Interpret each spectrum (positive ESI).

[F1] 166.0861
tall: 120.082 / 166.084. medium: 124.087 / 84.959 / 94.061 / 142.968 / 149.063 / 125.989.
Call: [M+H]+ of C9H11NO2, probably Phenylalanine, NC(Cc1ccccc1)C(=O)O. Likely class: Carboxylic acids and derivatives. This scan alone may not settle the call. (p = 0.81). Retention 0.7 min.
Ranked candidates for C9H11NO2 [M+H]+: 0.81 Phenylalanine, NC(Cc1ccccc1)C(=O)O; 0.19 not listed
Annotated peaks: 120.082 C8H10N+ phenylalanine immonium; 166.084 C9H12NO2+ (precursor)

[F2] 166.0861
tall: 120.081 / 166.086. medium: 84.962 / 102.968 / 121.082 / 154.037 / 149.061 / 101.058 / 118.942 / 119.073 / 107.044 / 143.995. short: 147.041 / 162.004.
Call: C9H11NO2, seen as [M+H]+; assigned to Phenylalanine, NC(Cc1ccccc1)C(=O)O. This scan alone may not settle the call. (p = 0.92). Retention 0.7 min.
Ranked candidates for C9H11NO2 [M+H]+: 0.92 Phenylalanine, NC(Cc1ccccc1)C(=O)O; 0.08 not listed
Annotated peaks: 120.081 C8H10N+ phenylalanine immonium; 166.086 C9H12NO2+ (precursor)

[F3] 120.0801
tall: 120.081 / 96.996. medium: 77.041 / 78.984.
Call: Best ion formula, uncertain: C8H10N+. Retention 0.7 min.

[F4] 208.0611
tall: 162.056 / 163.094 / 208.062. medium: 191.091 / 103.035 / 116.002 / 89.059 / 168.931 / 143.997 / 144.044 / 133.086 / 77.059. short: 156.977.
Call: Composition C10H10NO4+; not identified further. This scan alone may not settle the call. Retention 1.2 min.

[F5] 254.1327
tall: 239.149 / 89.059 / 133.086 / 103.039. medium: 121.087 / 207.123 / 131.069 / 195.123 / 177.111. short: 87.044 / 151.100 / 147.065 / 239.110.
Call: Small ions: 103.039 C4H7O3+, 89.059 C4H9O2+. No formula scored well. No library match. Retention 2.0 min.

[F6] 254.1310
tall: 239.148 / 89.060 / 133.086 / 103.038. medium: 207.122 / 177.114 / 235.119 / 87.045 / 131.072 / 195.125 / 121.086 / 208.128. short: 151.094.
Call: No formula scored well. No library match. Retention 2.0 min.

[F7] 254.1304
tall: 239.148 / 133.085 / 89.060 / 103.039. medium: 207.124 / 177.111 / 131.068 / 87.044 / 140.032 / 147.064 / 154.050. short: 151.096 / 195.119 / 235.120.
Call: No formula scored well. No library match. Retention 2.0 min.

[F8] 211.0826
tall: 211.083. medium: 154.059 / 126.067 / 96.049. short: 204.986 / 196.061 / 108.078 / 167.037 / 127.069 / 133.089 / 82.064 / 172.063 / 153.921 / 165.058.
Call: Composition C8H11N4O3+; not identified further. Retention 2.1 min.

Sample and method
Sample origin: Homo sapiens
Mass spectrometer: maXis impact HD
Study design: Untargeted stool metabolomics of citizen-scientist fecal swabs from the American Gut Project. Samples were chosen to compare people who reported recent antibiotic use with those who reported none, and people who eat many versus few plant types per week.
Material: stool (fecal swab)
Method: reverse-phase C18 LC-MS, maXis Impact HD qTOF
Extract: 90% ethanol-water
Project: American Gut Phase 1 - Metabolomics
Tags: human, stool, fecal, metabolome
MassIVE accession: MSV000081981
